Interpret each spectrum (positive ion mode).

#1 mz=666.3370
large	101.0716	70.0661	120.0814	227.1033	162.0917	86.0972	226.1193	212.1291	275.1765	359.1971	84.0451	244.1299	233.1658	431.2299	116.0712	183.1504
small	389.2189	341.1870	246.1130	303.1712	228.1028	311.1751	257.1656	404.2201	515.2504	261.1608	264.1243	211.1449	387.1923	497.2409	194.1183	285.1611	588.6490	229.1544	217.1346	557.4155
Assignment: Small ions: 162.0917 C10H12NO+, 120.0814 C8H10N+, 116.0712 C5H10NO2+, 101.0716 C4H9N2O+, 86.0972 C5H12N+, 84.0451 C4H6NO+. No formula scored well. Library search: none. It comes off at 10.3 min.

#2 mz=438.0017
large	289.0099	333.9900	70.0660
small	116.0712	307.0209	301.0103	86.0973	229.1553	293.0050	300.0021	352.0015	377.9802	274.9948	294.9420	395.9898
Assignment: Small ions: 116.0712 C5H10NO2+, 86.0973 C5H12N+. No formula scored well. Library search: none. It comes off at 10.4 min.

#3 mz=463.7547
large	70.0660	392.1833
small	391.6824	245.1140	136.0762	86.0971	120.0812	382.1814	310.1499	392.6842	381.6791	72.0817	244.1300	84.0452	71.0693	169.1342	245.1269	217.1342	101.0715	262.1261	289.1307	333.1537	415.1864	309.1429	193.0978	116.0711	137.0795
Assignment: Small ions: 169.1342 C9H17N2O+, 136.0762 C8H10NO+, 120.0812 C8H10N+, 86.0971 C5H12N+, 84.0452 C4H6NO+. No formula scored well. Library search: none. It comes off at 10.3 min.

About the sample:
Organism: Pseudomonas putida
MS platform: Q Exactive
Preparation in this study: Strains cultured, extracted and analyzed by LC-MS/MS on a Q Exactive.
This injection: strain: NA-1
Study: Tiny Earth JGI strains Batch 1
Repository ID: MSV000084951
